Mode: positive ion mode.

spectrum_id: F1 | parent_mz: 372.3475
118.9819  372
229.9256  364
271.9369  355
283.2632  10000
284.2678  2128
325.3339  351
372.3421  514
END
[M]+ of C22H46NO3; probably 2-hexadecanoyloxyethyl-(2-hydroxyethyl)-dimethylazanium, CCCCCCCCCCCCCCCC(=O)OCC[N+](C)(C)CCO or a near isomer. (p = 0.72). Eluted at 416 s.
Candidates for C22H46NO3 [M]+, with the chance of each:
- 2-hexadecanoyloxyethyl-(2-hydroxyethyl)-dimethylazanium, CCCCCCCCCCCCCCCC(=O)OCC[N+](C)(C)CCO, p=72%
- none of these, p=28%
Peak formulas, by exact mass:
- 283.2632 C18H35O2+ loss of C4H11NO

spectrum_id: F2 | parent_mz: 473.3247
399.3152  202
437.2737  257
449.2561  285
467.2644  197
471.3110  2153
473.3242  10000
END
Best ion formula, uncertain: C27H46NaO5+. This scan alone may not settle the call. Eluted at 370 s.

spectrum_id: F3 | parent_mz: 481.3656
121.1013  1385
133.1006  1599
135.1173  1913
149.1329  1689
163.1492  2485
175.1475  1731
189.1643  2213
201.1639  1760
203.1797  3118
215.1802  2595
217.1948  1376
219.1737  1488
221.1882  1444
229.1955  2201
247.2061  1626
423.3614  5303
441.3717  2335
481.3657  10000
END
C30H50NaO3+; most likely C30H50O3 as [M+Na]+. No structure assigned. (p = 0.86). Eluted at 441 s.
Peak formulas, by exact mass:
- 481.3657 C30H50NaO3+ (precursor)
- 247.2061 C17H27O+
- 229.1955 C17H25+
- 221.1882 C13H26NaO+
- 217.1948 C16H25+
- 215.1802 C16H23+
- 203.1797 C15H23+
- 201.1639 C15H21+
- 189.1643 C14H21+
- 175.1475 C13H19+
- 163.1492 C12H19+
- 149.1329 C11H17+
- 135.1173 C10H15+
- 133.1006 C10H13+
- 121.1013 C9H13+

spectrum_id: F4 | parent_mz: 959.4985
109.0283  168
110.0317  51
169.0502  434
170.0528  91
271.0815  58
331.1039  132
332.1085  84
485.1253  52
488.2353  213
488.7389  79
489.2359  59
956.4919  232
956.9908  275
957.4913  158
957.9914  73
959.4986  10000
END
C49H76NaO17+; most likely C49H76O17 as [M+Na]+. No structure assigned. Likely class: Prenol lipids. Another ion of the same compound would help confirm this. (p = 0.82). Eluted at 401 s.
Peak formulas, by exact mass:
- 488.2353 C34H32O3+•
- 331.1039 C14H19O9+
- 271.0815 C12H15O7+
- 169.0502 C8H9O4+
- 109.0283 C6H5O2+

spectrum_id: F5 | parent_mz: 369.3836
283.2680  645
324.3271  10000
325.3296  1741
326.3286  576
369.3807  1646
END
[M+H]+ of C23H48N2O; probably Stearamidopropyl dimethylamine, CCCCCCCCCCCCCCCCCC(=O)NCCCN(C)C or a near isomer. (p = 0.79). Eluted at 438 s.
Candidates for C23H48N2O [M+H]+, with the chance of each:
- Stearamidopropyl dimethylamine, CCCCCCCCCCCCCCCCCC(=O)NCCCN(C)C, p=79%
- none of these, p=21%
Peak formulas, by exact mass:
- 369.3807 C23H49N2O+ (precursor)
- 324.3271 C21H42NO+ loss of C2H7N

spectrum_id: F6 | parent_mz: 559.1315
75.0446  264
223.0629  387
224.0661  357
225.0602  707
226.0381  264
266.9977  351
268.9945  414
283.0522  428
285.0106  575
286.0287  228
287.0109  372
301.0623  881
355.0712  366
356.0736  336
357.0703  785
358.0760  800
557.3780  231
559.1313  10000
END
Reads as siloxane background ion. This scan alone may not settle the call. (p = 0.93). Eluted at 509 s.

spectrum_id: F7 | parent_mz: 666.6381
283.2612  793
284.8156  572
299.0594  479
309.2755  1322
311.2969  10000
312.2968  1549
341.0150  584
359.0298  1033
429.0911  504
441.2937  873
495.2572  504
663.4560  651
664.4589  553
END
Reads as siloxane background ion. This scan alone may not settle the call. (p = 0.93). Eluted at 576 s.

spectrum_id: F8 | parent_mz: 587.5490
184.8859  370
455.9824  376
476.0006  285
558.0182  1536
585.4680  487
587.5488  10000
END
Composition C36H72N2NaO2+; not identified further. Another ion of the same compound would help confirm this. Eluted at 591 s.

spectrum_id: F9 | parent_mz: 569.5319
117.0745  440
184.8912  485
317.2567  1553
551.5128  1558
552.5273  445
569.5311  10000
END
Best ion formula, uncertain: C39H69O2+. This scan alone may not settle the call. Eluted at 507 s.

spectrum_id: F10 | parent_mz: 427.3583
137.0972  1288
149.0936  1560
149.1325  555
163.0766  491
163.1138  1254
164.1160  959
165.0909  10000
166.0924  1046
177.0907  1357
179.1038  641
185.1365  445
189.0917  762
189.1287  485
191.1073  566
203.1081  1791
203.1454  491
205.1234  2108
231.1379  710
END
C29H47O2+; most likely C29H46O2 as [M+H]+. No structure assigned. Likely class: Prenol lipids. This scan alone may not settle the call. (p = 0.70). Eluted at 498 s.
Candidates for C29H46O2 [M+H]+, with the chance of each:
- CC(C)=CCCC(C)=CCCC(C)CCCC1(C)CCc2c(C)c(O)c(C)c(C)c2O1, p=30%
- CC(C)=CCCC(C)=CCCC(C)=CCCC(C)CCc1c(C)c(O)c(C)c(C)c1O, p=5%
- none of these, p=65%
Peak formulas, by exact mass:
- 231.1379 C15H19O2+ loss of C14H28
- 205.1234 C13H17O2+
- 191.1073 C12H15O2+
- 189.0917 C12H13O2+
- 177.0907 C11H13O2+
- 165.0909 C10H13O2+
- 163.0766 C10H11O2+
- 149.1325 C11H17+
- 137.0972 C9H13O+

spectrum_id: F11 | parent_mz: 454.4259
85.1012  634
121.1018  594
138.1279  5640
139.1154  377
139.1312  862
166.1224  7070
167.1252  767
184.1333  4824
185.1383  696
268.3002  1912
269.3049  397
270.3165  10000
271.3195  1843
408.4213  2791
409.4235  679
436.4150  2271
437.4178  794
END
[M+H]+ of C28H55NO3; a weak lead is 10-(octadecylamino)-10-oxodecanoic acid, CCCCCCCCCCCCCCCCCCNC(=O)CCCCCCCCC(=O)O or something close to it. Likely class: Fatty Acyls. (p = 0.69). Eluted at 554 s.
Candidates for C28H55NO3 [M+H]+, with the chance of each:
- 10-(octadecylamino)-10-oxodecanoic acid, CCCCCCCCCCCCCCCCCCNC(=O)CCCCCCCCC(=O)O, p=69%
- none of these, p=31%
Peak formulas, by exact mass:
- 436.4150 C28H54NO2+ loss of H2O
- 408.4213 C27H54NO+ loss of CH2O2
- 270.3165 C18H40N+ loss of C10H16O3
- 268.3002 C18H38N+ loss of C10H18O3
- 184.1333 C10H18NO2+
- 166.1224 C10H16NO+
- 138.1279 C9H16N+
- 121.1018 C9H13+
- 85.1012 C6H13+

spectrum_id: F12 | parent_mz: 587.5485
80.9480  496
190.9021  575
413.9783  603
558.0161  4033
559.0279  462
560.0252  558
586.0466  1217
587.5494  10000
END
Reads as inorganic or metal-containing ion. This scan alone may not settle the call. (p = 0.78). Eluted at 623 s.

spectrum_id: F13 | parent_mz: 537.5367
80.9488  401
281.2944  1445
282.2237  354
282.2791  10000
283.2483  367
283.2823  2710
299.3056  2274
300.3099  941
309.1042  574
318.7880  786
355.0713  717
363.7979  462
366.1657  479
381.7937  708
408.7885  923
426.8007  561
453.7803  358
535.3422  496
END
[M+H]+ of C34H68N2O2; a weak lead is N-[2-(hexadecanoylamino)ethyl]hexadecanamide, CCCCCCCCCCCCCCCC(=O)NCCNC(=O)CCCCCCCCCCCCCCC or something close to it. Likely class: Fatty Acyls. (p = 0.64). Eluted at 608 s.
Candidates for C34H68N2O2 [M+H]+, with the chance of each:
- N-[2-(hexadecanoylamino)ethyl]hexadecanamide, CCCCCCCCCCCCCCCC(=O)NCCNC(=O)CCCCCCCCCCCCCCC, p=64%
- none of these, p=36%
Peak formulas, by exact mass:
- 299.3056 C18H39N2O+
- 282.2791 C18H36NO+
- 281.2944 C18H37N2+

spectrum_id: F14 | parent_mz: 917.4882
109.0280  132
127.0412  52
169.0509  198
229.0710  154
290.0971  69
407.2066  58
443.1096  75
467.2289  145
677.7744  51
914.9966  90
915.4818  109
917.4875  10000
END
C47H74NaO16+; most likely C47H74O16 as [M+Na]+. No structure assigned. Another ion of the same compound would help confirm this. (p = 0.75). Eluted at 377 s.
Peak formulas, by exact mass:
- 467.2289 C24H35O9+
- 407.2066 C22H31O7+
- 229.0710 C10H13O6+
- 109.0280 C6H5O2+

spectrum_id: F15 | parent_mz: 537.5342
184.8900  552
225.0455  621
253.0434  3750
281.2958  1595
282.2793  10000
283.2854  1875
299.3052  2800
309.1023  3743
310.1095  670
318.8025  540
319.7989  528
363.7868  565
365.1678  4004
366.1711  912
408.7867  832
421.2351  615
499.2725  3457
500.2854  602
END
[M+H]+ of C34H68N2O2; probably N-[2-(hexadecanoylamino)ethyl]hexadecanamide, CCCCCCCCCCCCCCCC(=O)NCCNC(=O)CCCCCCCCCCCCCCC or a near isomer. Eluted at 588 s.

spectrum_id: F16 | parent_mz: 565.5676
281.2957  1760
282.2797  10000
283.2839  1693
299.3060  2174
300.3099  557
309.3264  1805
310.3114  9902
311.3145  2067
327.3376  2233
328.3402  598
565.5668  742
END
[M+H]+ of C36H72N2O2; probably N-[2-(hexadecanoylamino)ethyl]octadecanamide, CCCCCCCCCCCCCCCCCC(=O)NCCNC(=O)CCCCCCCCCCCCCCC or a near isomer. Likely class: Fatty Acyls. (p = 0.73). Eluted at 595 s.
Candidates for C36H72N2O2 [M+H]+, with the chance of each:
- N-[2-(hexadecanoylamino)ethyl]octadecanamide, CCCCCCCCCCCCCCCCCC(=O)NCCNC(=O)CCCCCCCCCCCCCCC, p=73%
- none of these, p=27%
Peak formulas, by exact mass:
- 565.5668 C36H73N2O2+ (precursor)
- 327.3376 C20H43N2O+
- 310.3114 C20H40NO+
- 309.3264 C20H41N2+
- 299.3060 C18H39N2O+
- 282.2797 C18H36NO+
- 281.2957 C18H37N2+

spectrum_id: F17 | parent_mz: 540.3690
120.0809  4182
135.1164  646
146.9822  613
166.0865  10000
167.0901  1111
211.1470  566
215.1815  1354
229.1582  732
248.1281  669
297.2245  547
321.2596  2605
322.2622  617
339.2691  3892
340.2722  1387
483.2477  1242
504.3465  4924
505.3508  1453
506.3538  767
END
Likely Phe-DCA, CC(CCC(=O)NC(Cc1ccccc1)C(=O)O)C1CCC2C3CCC4CC(O)CCC4(C)C3CC(O)C12C (C33H49NO5, [M+H]+). Likely class: Steroids and steroid derivatives. (p = 0.72). Eluted at 382 s.
Candidates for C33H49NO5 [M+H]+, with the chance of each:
- Phe-DCA, CC(CCC(=O)NC(Cc1ccccc1)C(=O)O)C1CCC2C3CCC4CC(O)CCC4(C)C3CC(O)C12C, p=72%
- Phenylalanine conjugated chenodeoxycholic acid, CC(CCC(=O)NC(Cc1ccccc1)C(=O)O)C1CCC2C3C(O)CC4CC(O)CCC4(C)C3CCC12C, p=4%
- none of these, p=24%
Peak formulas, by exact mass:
- 504.3465 C33H46NO3+ loss of 2 H2O
- 339.2691 C24H35O+
- 248.1281 C14H18NO3+ (piece *C(C)CCC(=O)NC(Cc1ccccc1)C(=O)O)
- 229.1582 C16H21O+
- 166.0865 C9H12NO2+ (piece *NC(Cc1ccccc1)C(=O)O)
- 135.1164 C10H15+
- 120.0809 C8H10N+ phenylalanine immonium

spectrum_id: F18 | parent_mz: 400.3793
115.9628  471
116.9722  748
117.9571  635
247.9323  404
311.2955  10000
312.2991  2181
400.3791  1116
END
Best ion formula, uncertain: C24H50NO3+. (p = 0.90). Eluted at 462 s.
Candidates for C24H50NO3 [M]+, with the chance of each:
- 2-hydroxyethyl-dimethyl-(2-octadecanoyloxyethyl)azanium, CCCCCCCCCCCCCCCCCC(=O)OCC[N+](C)(C)CCO, p=42%
- none of these, p=58%
Peak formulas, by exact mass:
- 400.3791 C24H50NO3+ (precursor)
- 311.2955 C20H39O2+ loss of C4H11NO

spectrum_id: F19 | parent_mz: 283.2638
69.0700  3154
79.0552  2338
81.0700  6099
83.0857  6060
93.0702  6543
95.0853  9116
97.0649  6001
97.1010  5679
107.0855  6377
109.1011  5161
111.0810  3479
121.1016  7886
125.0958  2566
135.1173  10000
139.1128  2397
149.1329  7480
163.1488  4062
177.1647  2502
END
C18H35O2+; most likely C18H34O2 as [M+H]+. No structure assigned. Likely class: Fatty Acyls. (p = 0.86). Eluted at 434 s.
Peak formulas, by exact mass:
- 149.1329 C11H17+ loss of C7H18O2
- 139.1128 C9H15O+ loss of C9H20O
- 135.1173 C10H15+ loss of C8H20O2
- 125.0958 C8H13O+ loss of C10H22O
- 121.1016 C9H13+ loss of C9H22O2
- 111.0810 C7H11O+ loss of C11H24O
- 109.1011 C8H13+ loss of C10H22O2
- 107.0855 C8H11+ loss of C10H24O2
- 97.1010 C7H13+ loss of C11H22O2
- 97.0649 C6H9O+ loss of C12H26O
- 95.0853 C7H11+ loss of C11H24O2
- 93.0702 C7H9+ loss of C11H26O2
- 83.0857 C6H11+
- 81.0700 C6H9+
- 79.0552 C6H7+
- 69.0700 C5H9+

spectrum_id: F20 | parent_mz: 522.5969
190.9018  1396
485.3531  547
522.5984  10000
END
Composition C36H76N+; not identified further. This scan alone may not settle the call. Eluted at 608 s.

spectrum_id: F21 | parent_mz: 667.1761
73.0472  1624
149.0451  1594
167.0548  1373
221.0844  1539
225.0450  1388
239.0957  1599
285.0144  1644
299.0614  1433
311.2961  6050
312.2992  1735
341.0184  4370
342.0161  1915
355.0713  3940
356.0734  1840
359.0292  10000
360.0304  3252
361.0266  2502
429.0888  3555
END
Reads as siloxane background ion. (p = 0.95). Eluted at 571 s.

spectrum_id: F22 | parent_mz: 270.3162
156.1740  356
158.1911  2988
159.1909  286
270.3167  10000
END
Likely Dimethyldioctylammonium, CCCCCCCC[N+](C)(C)CCCCCCCC (C18H40N, [M]+). Likely class: Organonitrogen compounds. (p = 0.83). Eluted at 368 s.
Candidates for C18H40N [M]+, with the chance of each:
- Dimethyldioctylammonium, CCCCCCCC[N+](C)(C)CCCCCCCC, p=83%
- none of these, p=17%
Peak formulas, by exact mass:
- 270.3167 C18H40N+ (precursor)
- 158.1911 C10H24N+ loss of C8H16
- 156.1740 C10H22N+ loss of C8H18

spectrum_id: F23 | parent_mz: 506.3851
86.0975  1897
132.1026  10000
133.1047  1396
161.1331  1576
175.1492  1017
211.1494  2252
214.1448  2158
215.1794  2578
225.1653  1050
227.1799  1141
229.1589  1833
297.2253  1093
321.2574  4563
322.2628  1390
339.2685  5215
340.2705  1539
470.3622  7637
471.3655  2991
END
[M+H]+ of C30H51NO5; probably leucinodeoxycholic acid, CC(C)CC(NC(=O)CCC(C)C1CCC2C3CCC4CC(O)CCC4(C)C3CC(O)C12C)C(=O)O or a near isomer. Likely class: Steroids and steroid derivatives. (p = 0.75). Eluted at 378 s.
Candidates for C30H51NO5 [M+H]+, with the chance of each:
- leucinodeoxycholic acid, CC(C)CC(NC(=O)CCC(C)C1CCC2C3CCC4CC(O)CCC4(C)C3CC(O)C12C)C(=O)O, p=75%
- Ile-DCA, CCC(C)C(NC(=O)CCC(C)C1CCC2C3CCC4CC(O)CCC4(C)C3CC(O)C12C)C(=O)O, p=3%
- none of these, p=22%
Peak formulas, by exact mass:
- 470.3622 C30H48NO3+ loss of 2 H2O
- 229.1589 C16H21O+
- 227.1799 C17H23+
- 215.1794 C16H23+
- 214.1448 C11H20NO3+
- 211.1494 C16H19+
- 175.1492 C13H19+
- 161.1331 C12H17+
- 132.1026 C6H14NO2+
- 86.0975 C5H12N+

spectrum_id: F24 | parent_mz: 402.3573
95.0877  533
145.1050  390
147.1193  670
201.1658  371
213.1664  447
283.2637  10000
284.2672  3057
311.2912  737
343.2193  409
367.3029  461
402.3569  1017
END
Composition C23H48NO4+; not identified further. This scan alone may not settle the call. (p = 0.91). Eluted at 406 s.
Peak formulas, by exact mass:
- 402.3569 C23H48NO4+ (precursor)
- 283.2637 C18H35O2+ loss of C5H13NO2

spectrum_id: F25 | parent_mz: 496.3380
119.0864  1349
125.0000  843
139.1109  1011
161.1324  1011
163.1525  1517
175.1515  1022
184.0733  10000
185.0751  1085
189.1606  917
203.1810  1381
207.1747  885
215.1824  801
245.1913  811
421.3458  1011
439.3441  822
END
Composition C24H51NO7P+; not identified further. This scan alone may not settle the call. (p = 0.94). Eluted at 389 s.
Peak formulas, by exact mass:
- 421.3458 C23H50O4P+ loss of CHNO3
- 245.1913 C17H25O+
- 207.1747 C14H23O+
- 184.0733 C5H15NO4P+
- 161.1324 C12H17+
- 125.0000 C2H6O4P+
- 119.0864 C9H11+

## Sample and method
Species: Acinonyx jubatus
Mass spectrometer: maXis
Study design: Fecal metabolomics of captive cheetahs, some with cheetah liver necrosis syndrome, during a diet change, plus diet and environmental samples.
Preparation in this study: Dried stool extracted with 50% methanol, homogenized, centrifuged; UHPLC Kinetex C18 with water/acetonitrile 0.1% formic acid gradient; maXis Q-TOF, positive ESI, data-dependent MS/MS.
Health: healthy
Material: feces
Project: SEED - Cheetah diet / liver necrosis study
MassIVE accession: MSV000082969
